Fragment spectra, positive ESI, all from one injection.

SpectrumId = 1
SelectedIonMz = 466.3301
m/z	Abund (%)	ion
107.0857	7	C8H11+
121.1013	8	C9H13+
123.0409	12
123.0803	8	C8H11O+
135.1167	15	C10H15+
149.0945	13
149.1303	7
161.1339	9	C12H17+
165.0890	21
173.1314	8
181.0837	8
189.1254	7
221.1181	8	C13H17O3+
294.3158	100	C20H40N+
295.3182	29
312.3269	34	C20H42NO+
392.2892	9
466.3306	19	precursor
Tentatively the lipid LPE O-18:1 (C23H48NO6P, [M+H]+). A better scan would help confirm this. Retention 438 s.

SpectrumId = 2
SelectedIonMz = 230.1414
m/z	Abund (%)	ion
66.0352	3	C4H4N+
74.9395	3
82.0633	2
107.0615	34	C6H7N2+
118.9678	9
124.0882	55	C6H10N3+
125.0920	2
131.0617	2	C8H7N2+ (C4H9N3 lost)
140.0613	4
148.0884	44	C8H10N3+ (C4H6N2 lost)
149.0843	36
172.0861	6
173.0929	3
189.1149	11	C10H13N4+ (C2H3N lost)
190.1191	2
213.1166	4
228.1228	2
230.1415	100	precursor
Ion formula probably C12H16N5+. A better scan would help confirm this. Retention 734 s.

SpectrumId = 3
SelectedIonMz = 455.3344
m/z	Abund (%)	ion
95.0876	6
107.0858	4	C8H11+
113.0596	3	C6H9O2+
115.0368	20	C3H8NaO3+
121.1028	4	C9H13+
123.0439	11	C7H7O2+
123.1170	5	C9H15+
137.0961	4	C9H13O+
159.1172	6	C12H15+
189.1681	3
191.1095	3
193.0834	4
197.0761	4
209.0805	5
265.1405	3
267.1203	3
363.2880	4	C21H40NaO3+ (C3H8O3 lost)
455.3337	100	precursor
Ion formula probably C24H48NaO6+. A better scan would help confirm this. Retention 435 s.

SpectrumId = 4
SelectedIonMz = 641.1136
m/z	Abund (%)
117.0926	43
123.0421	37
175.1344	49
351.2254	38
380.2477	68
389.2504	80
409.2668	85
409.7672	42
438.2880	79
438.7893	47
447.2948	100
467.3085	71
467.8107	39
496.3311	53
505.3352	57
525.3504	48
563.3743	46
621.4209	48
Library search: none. No formula scored well. Low-mass fragments fit 117.0926 C6H13O2+. Retention 625 s.

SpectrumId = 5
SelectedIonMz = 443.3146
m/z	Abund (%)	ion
95.0859	4	C7H11+
109.1013	6	C8H13+
123.0410	6
123.0801	9	C8H11O+
149.0958	9	C10H13O+
149.1316	4
151.0751	100	C9H11O2+
152.0798	10
163.1124	5	C11H15O+
165.0902	13
177.0900	10
181.0848	4
191.1069	38	C12H15O2+
192.1089	5
205.1229	32	C13H17O2+
206.1275	5
219.1373	5	C14H19O2+
255.1176	4
[M+H]+ of C28H42O4; a weak lead is CC(=CCCC1(C)CCc2c(C)c(O)cc(C)c2O1)CCC=C(C)CCCC(C)C(=O)O or something close to it. Class: Prenol lipids. Retention 468 s.
Ranked candidates for C28H42O4 [M+H]+: CC(=CCCC1(C)CCc2c(C)c(O)cc(C)c2O1)CCC=C(C)CCCC(C)C(=O)O: 8%; COc1cc(C)c2c(c1)CCC(C)(CCC=C(C)CCC=C(C)CCCC(C)C(=O)O)O2: 8%; CC(=CCCC1(C)CCc2cc(O)c(C)c(C)c2O1)CCC=C(C)CCCC(C)C(=O)O (in silico): 7%; COC(=O)C(C)CCCC(C)=CCCC(C)=CCCC1(C)CCc2cc(O)cc(C)c2O1: 4%; none of these: 73%

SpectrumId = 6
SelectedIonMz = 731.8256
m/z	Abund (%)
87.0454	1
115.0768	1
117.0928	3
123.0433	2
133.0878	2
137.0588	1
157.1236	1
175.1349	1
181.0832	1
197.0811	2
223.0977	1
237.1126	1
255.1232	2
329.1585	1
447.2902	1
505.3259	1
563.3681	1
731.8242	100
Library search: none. No formula scored well. Low-mass fragments fit 117.0928 C6H13O2+, 115.0768 C6H11O2+, 87.0454 C4H7O2+. Retention 593 s.

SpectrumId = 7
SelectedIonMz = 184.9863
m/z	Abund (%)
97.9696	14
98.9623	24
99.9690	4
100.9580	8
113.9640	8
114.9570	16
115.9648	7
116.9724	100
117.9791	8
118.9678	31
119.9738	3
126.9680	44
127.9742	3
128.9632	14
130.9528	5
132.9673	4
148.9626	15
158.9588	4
Reads as inorganic or metal-containing ion. Retention 739 s.

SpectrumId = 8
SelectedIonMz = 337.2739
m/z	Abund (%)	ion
67.0544	30	C5H7+
69.0705	29	C5H9+
79.0548	30	C6H7+
81.0703	69	C6H9+
83.0867	18	C6H11+
91.0551	29	C7H7+
93.0703	31	C7H9+
95.0857	100	C7H11+
105.0706	20	C8H9+
107.0860	21	C8H11+
109.1017	66	C8H13+
121.1013	26	C9H13+
123.1182	23	C9H15+
133.1005	21
135.1174	18	C10H15+
147.1167	17	C11H15+
149.1345	13	C11H17+
337.2728	61	precursor
Tentatively the lipid MG 18:2 (C21H38O4, [M+H-H2O]+). Retention 452 s.

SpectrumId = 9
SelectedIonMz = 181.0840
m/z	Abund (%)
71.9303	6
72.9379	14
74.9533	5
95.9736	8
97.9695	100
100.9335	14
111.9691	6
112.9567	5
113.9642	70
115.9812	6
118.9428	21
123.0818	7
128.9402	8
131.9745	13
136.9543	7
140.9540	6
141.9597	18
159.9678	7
Reads as inorganic or metal-containing ion. Retention 747 s.

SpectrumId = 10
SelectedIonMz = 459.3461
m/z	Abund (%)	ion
109.1018	10	C8H13+
123.0421	24
137.0581	15
149.0960	15	C10H13O+
165.0913	100	C10H13O2+
166.0949	13
177.0902	12
179.0677	9
181.0844	14
183.0623	7
191.1062	12	C12H15O2+
195.0991	7
197.0793	13
205.1220	21	C13H17O2+
255.1209	8
413.3389	7
457.3489	22
459.3439	7	precursor
Ion formula probably C29H47O4+. Retention 482 s.
Ranked candidates: CC(=CCCC(C)CCCC(C)CCCC1(C)CCc2c(C)c(O)c(C)c(C)c2O1)C(=O)O as [M+H]+ (in silico): 11%; Cc1c(C)c2c(c(C=O)c1O)CCC(C)(C(=O)CCC(C)CCCC(C)CCCC(C)C)O2 as [M+H]+: 8%; CC1=C(C)C(=O)C(CCC(C)(O)CCCC(C)CCCC(C)CCCC(C)C(=O)O)=C(C)C1=O as [M+H-H2O]+: 4%; Cc1c(C)c2c(c(C)c1OCCCCC(=O)O)CCC(C)(C=CCC(C)CCCC(C)C)O2 as [M+H]+: 3%; none of these: 74%

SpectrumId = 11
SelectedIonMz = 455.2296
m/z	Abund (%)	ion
121.0633	25	C6H10NaO+
123.0433	100	C5H8NaO2+
137.0592	47
163.0752	23	C10H11O2+
179.0708	24	C10H11O3+
181.0862	54	C10H13O3+
183.0657	24	C9H11O4+
193.0851	41	C9H14NaO3+
195.1017	57	C11H15O3+
197.0802	30	C8H14NaO4+
209.0805	65
221.1163	26	C11H18NaO3+
237.1127	37
251.1293	29	C14H19O4+
255.1219	30	C11H20NaO5+
267.1259	34	C14H19O5+
453.2463	23
455.2287	22	precursor
Likely formula C21H36O9 ([M+Na]+, ion C21H36NaO9+). A better scan would help confirm this. Retention 728 s.

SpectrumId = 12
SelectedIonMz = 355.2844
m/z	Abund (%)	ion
81.0702	55	C6H9+
93.0697	24	C7H9+
95.0863	100	C7H11+
107.0861	27	C8H11+
109.1020	70	C8H13+
119.0860	25	C9H11+
121.1019	44	C9H13+
123.1176	29	C9H15+
133.1003	36
135.1174	26	C10H15+
137.1323	21	C10H17+
147.1169	36	C11H15+
149.1334	22	C11H17+
161.1320	38	C12H17+
163.1484	28	C12H19+
175.1477	21	C13H19+
245.2265	32	C18H29+
263.2363	50	C18H31O+ (C3H8O3 lost)
Likely formula C21H38O4 ([M+H]+, ion C21H39O4+). Retention 452 s.

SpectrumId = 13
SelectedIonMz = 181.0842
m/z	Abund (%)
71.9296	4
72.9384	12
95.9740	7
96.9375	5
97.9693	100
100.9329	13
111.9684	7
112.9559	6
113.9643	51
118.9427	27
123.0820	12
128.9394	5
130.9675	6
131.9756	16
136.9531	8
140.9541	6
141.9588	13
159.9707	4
Reads as inorganic or metal-containing ion. Retention 750 s.

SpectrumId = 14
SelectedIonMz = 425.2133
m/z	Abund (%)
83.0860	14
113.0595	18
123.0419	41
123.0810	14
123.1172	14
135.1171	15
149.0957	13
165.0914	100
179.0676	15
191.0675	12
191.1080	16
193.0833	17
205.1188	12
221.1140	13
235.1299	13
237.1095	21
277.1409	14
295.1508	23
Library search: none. No formula scored well. Low-mass fragments fit 135.1171 C10H15+, 123.1172 C9H15+, 83.0860 C6H11+. Retention 497 s.

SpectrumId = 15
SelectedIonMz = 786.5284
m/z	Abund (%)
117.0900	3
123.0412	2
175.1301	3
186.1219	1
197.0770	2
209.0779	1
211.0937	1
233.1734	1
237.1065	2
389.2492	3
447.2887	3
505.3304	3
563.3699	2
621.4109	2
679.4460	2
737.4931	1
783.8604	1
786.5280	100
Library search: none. No formula scored well. Retention 561 s.

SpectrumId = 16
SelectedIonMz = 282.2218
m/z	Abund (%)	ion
93.0687	3
94.0613	3
95.0851	2
106.0672	4
107.0870	6	C8H11+
109.1036	3
123.0766	3
123.1182	2
134.0968	100	C9H12N+
135.0994	8
170.0942	2
210.1276	8	C15H16N+ (C5H12 lost)
211.1348	11
212.1396	2
223.0927	4
224.1417	2
282.2209	83	precursor
Likely formula C20H27N ([M+H]+, ion C20H28N+). A better scan would help confirm this. Retention 496 s.
Ranked candidates for C20H27N [M+H]+: N-phenyl-4-(2,4,4-trimethylpentan-2-yl)aniline, CC(C)(C)CC(C)(C)c1ccc(Nc2ccccc2)cc1: 29%; DBDPA, CC(C)(C)c1ccc(Nc2ccc(C(C)(C)C)cc2)cc1: 3%; none of these: 68%

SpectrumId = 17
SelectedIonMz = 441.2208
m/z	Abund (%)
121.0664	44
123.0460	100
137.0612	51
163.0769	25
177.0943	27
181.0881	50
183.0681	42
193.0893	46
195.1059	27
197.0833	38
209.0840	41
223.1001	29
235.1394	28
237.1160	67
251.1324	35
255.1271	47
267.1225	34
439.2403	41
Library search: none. No formula scored well. Low-mass fragments fit 121.0664 C8H9O+. Retention 641 s.

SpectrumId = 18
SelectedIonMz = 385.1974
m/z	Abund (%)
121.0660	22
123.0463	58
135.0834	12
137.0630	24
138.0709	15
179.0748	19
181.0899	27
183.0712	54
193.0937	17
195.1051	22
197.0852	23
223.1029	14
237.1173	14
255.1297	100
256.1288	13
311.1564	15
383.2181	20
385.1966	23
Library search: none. No formula scored well. Low-mass fragments fit 121.0660 C8H9O+. Retention 708 s.

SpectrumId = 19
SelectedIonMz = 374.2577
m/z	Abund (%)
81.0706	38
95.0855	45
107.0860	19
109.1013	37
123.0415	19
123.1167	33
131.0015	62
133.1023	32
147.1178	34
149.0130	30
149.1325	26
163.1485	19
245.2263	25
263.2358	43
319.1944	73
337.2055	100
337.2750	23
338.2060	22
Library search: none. No formula scored well. Low-mass fragments fit 163.1485 C12H19+, 147.1178 C11H15+, 133.1023 C10H13+, 109.1013 C8H13+, 107.0860 C8H11+, 95.0855 C7H11+, 81.0706 C6H9+. Retention 456 s.

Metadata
Organism or sample type: Mus musculus
Mass spectrometer: maXis
Preparation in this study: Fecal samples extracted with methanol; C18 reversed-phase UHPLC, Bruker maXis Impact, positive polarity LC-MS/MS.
Material: feces
Method: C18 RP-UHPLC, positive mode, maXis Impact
Extract: methanol
Dataset: SEED Mouse Fecal
Repository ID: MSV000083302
